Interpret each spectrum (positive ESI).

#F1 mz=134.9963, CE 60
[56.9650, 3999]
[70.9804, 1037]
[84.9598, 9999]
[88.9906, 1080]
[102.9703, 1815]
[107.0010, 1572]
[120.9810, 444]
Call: Likely calcium adduct ion: CaC2H7O4+. Eluted at 8.3 min.

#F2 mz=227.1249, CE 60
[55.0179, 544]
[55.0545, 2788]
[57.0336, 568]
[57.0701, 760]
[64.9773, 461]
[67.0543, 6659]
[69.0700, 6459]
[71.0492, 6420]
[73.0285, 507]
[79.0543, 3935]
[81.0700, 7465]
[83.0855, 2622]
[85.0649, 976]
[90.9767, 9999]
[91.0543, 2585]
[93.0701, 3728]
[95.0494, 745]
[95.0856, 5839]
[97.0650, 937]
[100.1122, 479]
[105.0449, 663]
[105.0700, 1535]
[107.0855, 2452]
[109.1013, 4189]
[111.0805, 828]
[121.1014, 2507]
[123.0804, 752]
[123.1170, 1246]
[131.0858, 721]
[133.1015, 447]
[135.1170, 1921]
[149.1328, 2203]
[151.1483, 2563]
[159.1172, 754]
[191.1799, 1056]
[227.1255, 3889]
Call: Tentative composition C10H20NaO4+. The call may need more than this one scan. The spectrum may be mixed. Eluted at 8.3 min.
Annotated peaks: 55.0179 C3H3O+; 55.0545 C4H7+; 57.0336 C3H5O+; 57.0701 C4H9+; 67.0543 C5H7+; 69.0700 C5H9+; 71.0492 C4H7O+; 73.0285 C3H5O2+; 79.0543 C6H7+; 81.0700 C6H9+; 83.0855 C6H11+; 85.0649 C5H9O+; 91.0543 C7H7+; 93.0701 C7H9+; 95.0494 C6H7O+; 95.0856 C7H11+; 97.0650 C6H9O+; 105.0700 C8H9+; 107.0855 C8H11+; 109.1013 C8H13+; 111.0805 C7H11O+; 121.1014 C9H13+; 123.0804 C8H11O+; 123.1170 C9H15+; 131.0858 C10H11+ (loss of H9NaO4); 133.1015 C10H13+ (loss of H7NaO4); 135.1170 C10H15+ (loss of H5NaO4); 227.1255 C10H20NaO4+ precursor

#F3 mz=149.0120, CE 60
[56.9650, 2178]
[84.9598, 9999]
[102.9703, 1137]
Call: Likely calcium adduct ion: CaC3H9O4+. Eluted at 8.3 min.

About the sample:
Organism or sample type: Cormus domestica
Instrument: Thermo Q Exactive Orbitrap
Time: T3 (ripening stage 3)
Extract: ethanol:water 4:1
Material: fruit
Method: positive mode, data-dependent top5 MS2
Run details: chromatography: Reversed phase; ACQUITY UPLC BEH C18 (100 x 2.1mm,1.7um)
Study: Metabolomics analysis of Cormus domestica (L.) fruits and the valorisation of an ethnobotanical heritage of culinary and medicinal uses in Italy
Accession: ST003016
